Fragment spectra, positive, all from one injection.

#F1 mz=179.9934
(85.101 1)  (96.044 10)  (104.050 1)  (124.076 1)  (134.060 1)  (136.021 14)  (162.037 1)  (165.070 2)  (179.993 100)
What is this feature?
Best ion formula, uncertain: C8H6NS2+. May be an in-source fragment. Retention 861 s.
Fragment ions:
- 104.050 C7H6N+ (CS2 lost)
- 136.021 C7H6NS+ (CS lost)
- 179.993 C8H6NS2+ (precursor)

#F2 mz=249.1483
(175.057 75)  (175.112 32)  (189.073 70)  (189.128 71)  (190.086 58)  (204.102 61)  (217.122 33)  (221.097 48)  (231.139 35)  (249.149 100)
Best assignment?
C15H21O3+; most likely C15H20O3 as [M+H]+. No structure assigned. Retention 882 s.

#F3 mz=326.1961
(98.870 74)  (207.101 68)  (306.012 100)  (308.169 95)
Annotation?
Best ion formula, uncertain: C17H28NO5+. This scan alone may not settle the call. Retention 899 s.

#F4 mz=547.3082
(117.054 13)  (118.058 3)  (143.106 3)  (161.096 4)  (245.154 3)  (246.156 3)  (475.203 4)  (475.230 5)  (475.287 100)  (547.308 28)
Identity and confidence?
C25H48NaO11+; most likely C25H48O11 as [M+Na]+. No structure assigned. This ion alone may not settle the call. Retention 926 s.
Fragment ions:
- 117.054 C5H9O3+
- 475.287 C22H44NaO9+ (C3H4O2 lost)
- 547.308 C25H48NaO11+ (precursor)

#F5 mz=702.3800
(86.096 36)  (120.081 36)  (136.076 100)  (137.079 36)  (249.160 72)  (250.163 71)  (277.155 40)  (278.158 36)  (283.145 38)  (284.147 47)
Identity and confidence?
By mass alone: 136.076 C8H10NO+, 120.081 C8H10N+, 86.096 C5H12N+. Possible markers: 136.076 (tyrosine immonium), 120.081 (phenylalanine immonium), 86.096 (leucine or isoleucine immonium). Retention 939 s.

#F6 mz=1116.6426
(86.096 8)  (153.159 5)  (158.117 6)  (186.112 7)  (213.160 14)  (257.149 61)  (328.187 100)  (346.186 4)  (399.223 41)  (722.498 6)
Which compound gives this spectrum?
By mass alone: 158.117 C8H16NO2+, 86.096 C5H12N+. Retention 952 s.

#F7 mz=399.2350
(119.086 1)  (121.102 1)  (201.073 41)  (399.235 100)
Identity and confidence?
Tentative formulas, best first: C25H35O2S+ (90% of fragment height); C19H36NaO7+ (90% of fragment height). Retention 978 s.

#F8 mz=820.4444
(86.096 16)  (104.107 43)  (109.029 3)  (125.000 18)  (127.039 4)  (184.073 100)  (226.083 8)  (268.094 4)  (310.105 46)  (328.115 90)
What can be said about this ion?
By mass alone: 104.107 C5H14NO+, 86.096 C5H12N+. Possible markers: 104.107 (choline). Retention 1035 s.

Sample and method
Source given for the study: environmental samples
Instrument: Q Exactive
Preparation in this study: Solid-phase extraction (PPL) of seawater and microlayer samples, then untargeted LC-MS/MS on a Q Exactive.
Material: total organic matter
Extract: solid-phase extraction (PPL)
Setting: seaspray mesocosm
Dataset: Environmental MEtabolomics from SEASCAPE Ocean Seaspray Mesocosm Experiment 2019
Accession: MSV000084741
